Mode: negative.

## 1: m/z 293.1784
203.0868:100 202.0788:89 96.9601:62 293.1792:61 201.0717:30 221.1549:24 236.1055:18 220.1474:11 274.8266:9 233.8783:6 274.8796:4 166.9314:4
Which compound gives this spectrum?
Likely copper adduct ion: CuC14H32NO-. Confidence 0.62. tR 9.1 min. Collision energy 40.

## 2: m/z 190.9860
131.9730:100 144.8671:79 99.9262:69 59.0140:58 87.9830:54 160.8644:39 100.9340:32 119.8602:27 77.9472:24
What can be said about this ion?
Likely inorganic or metal-containing ion. Confidence 0.80. tR 9.1 min. Collision energy 40.

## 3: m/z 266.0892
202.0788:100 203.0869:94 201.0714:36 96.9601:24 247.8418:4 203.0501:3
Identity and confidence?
Best ion formula, uncertain: C10H12N5O4-. Much of the strong signal is not assigned to this ion. The spectrum may be mixed. tR 9.1 min. Collision energy 50.

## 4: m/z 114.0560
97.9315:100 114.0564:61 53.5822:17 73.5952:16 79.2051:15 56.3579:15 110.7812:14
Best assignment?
Best ion formula, uncertain: C5H8NO2-. This scan alone may not settle the call. Much of the strong signal is not assigned to this ion. tR 9.1 min. Collision energy 40.

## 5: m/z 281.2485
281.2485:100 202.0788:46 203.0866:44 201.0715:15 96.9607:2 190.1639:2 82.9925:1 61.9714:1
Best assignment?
The ion is C18H33O2-. Much of the strong signal is not assigned to this ion. tR 9.1 min. Collision energy 40.

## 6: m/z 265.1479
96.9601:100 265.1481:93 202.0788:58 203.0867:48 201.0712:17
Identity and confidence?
[M-H]- of C12H26O4S; probably Dodecyl sulfate, CCCCCCCCCCCCOS(=O)(=O)O or a near isomer. tR 9.1 min. Collision energy 40.

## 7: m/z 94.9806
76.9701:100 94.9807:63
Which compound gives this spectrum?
Likely inorganic or metal-containing ion. This scan alone may not settle the call. Confidence 0.78. tR 9.1 min. Collision energy 40.

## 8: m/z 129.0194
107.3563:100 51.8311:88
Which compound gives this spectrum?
Best ion formula, uncertain: C5H5O4-. This scan alone may not settle the call. Much of the strong signal is not assigned to this ion. tR 9.2 min. Collision energy 50.

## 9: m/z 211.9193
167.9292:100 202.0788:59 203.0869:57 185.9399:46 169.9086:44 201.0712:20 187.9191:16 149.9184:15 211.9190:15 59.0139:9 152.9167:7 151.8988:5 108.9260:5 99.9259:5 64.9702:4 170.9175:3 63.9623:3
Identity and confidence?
Likely inorganic or metal-containing ion. Confidence 0.80. tR 9.4 min. Collision energy 40.

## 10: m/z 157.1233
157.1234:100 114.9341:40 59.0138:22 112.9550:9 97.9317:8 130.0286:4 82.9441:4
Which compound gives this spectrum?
Likely formula C9H18O2 ([M-H]-, ion C9H17O2-). tR 9.5 min. Collision energy 40.

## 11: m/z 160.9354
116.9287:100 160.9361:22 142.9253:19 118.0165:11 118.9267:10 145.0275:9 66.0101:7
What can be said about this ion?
Likely inorganic or metal-containing ion. Confidence 0.80. tR 9.5 min. Collision energy 40.

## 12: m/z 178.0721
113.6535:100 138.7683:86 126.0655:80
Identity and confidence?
The ion is C6H12NO5-. This scan alone may not settle the call. Much of the strong signal is not assigned to this ion. tR 9.5 min. Collision energy 30.

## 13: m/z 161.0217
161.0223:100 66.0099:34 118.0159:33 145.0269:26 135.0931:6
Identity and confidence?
Likely formula C5H2N6O ([M-H]-, ion C5HN6O-). Confidence 0.78. tR 9.5 min. Collision energy 40.

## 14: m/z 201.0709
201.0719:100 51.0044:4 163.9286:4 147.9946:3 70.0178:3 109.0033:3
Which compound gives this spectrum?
Best ion formula, uncertain: C16H9-. May be an in-source fragment. tR 9.5 min. Collision energy 40.

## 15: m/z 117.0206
117.0211:100[C5HN4- precursor] 90.0099:7[C4N3-] 85.8997:2 105.5512:2 72.7002:2
Identity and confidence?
The ion is C5HN4-. This scan alone may not settle the call. Confidence 0.98. tR 9.6 min. Collision energy 40.

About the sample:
Instrument: Thermo Orbitrap Exploris 120
Run type: pooled QC
Sample: material: Colon; chromatography: HILIC; Premier ZHILIC column (2.1 × 100 mm, 1.7 μm)
Data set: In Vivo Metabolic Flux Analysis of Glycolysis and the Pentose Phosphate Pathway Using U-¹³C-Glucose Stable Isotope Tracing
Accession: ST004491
